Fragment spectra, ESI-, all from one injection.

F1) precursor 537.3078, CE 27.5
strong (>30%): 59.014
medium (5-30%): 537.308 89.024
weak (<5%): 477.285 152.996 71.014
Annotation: Tentative composition C29H45O9-.

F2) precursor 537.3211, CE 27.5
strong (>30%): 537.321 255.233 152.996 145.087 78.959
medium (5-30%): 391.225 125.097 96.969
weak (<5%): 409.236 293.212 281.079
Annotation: Low-mass fragments fit 145.087 C7H13O3-, 125.097 C8H13O-. Candidate ion formulas, none certain: C26H50O9P- 0.43.

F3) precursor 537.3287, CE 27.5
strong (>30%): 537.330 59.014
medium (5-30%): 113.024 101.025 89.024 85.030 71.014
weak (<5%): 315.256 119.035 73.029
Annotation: Low-mass fragments fit 113.024 C5H5O3-, 101.025 C4H5O3-, 89.024 C3H5O3-, 85.030 C4H5O2-, 73.029 C3H5O2-, 71.014 C3H3O2-, 59.014 C2H3O2-. Possible markers: 113.024 (hexuronic acid or hexose fragment). Candidate ion formulas, none certain: C26H49O11- 0.82; C27H45N4O7- 0.15.

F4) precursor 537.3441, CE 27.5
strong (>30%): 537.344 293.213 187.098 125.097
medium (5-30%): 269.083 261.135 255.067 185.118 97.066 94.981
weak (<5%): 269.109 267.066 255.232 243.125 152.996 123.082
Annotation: Tentative composition C30H49O8-.

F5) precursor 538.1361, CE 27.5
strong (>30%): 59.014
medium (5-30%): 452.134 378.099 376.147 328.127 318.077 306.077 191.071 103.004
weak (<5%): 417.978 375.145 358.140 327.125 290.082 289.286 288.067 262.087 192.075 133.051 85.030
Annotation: Low-mass fragments fit 103.004 C3H3O4-, 59.014 C2H3O2-.

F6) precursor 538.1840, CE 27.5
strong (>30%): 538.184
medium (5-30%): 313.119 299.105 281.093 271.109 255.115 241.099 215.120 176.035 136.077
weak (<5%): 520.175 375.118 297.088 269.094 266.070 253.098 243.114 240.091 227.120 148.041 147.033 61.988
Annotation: Losses from the precursor: H2O to 520.175. Low-mass fragments fit 136.077 C8H10NO-. Candidate ion formulas, none certain: C27H28N3O9- 0.16; C28H32N3O4S2- 0.15.

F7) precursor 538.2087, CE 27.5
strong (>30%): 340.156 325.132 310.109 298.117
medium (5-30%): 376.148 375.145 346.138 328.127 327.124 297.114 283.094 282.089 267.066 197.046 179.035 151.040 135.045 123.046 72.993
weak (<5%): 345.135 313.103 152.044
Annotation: Low-mass fragments fit 123.046 C7H7O2-, 72.993 C2HO3-.

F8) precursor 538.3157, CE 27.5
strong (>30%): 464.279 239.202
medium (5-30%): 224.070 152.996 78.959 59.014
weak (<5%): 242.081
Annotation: The ion is C25H49NO9P-. Class: Glycerophospholipids.

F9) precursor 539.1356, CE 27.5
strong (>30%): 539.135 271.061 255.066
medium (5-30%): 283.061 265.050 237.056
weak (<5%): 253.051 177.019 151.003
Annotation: Tentative composition C31H23O9-.

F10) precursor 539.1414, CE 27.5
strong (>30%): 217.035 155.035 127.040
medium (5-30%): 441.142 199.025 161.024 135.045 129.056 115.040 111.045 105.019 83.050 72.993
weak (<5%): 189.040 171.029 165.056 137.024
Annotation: C24H27O14-; most likely C24H28O14 as [M-H]-. No structure assigned.

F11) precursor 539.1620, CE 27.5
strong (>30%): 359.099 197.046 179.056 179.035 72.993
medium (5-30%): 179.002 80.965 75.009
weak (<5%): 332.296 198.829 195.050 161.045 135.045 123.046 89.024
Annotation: Losses from the precursor: C6H12O6 to 359.099. Tentative composition C21H31O16-.

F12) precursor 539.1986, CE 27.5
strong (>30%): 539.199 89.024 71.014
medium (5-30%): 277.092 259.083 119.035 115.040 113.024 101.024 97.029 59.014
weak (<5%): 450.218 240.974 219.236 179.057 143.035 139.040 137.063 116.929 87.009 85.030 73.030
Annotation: C22H35O15-; most likely C22H36O15 as [M-H]-. No structure assigned.

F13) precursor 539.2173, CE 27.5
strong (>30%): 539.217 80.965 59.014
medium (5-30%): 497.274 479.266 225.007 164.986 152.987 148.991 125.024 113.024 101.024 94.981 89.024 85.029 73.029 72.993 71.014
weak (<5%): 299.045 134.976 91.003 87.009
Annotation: Low-mass fragments fit 113.024 C5H5O3-, 101.024 C4H5O3-, 89.024 C3H5O3-, 85.029 C4H5O2-, 73.029 C3H5O2-, 72.993 C2HO3-, 71.014 C3H3O2-, 59.014 C2H3O2-. Candidate ion formulas, none certain: C23H39O12S- 0.80.

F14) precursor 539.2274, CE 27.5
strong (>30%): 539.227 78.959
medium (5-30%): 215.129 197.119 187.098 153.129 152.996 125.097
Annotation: Low-mass fragments fit 153.129 C10H17O-. Candidate ion formulas, none certain: C23H40O12P- 0.68.

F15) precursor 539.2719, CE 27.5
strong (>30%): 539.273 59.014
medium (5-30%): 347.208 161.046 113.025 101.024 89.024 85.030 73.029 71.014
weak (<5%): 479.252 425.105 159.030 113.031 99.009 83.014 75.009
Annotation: Losses from the precursor: C2H4O2 to 479.252. Tentative composition C24H43O13-.

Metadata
Source given for the study: Coptis chinensis
Acquired on: Q Exactive
Dataset: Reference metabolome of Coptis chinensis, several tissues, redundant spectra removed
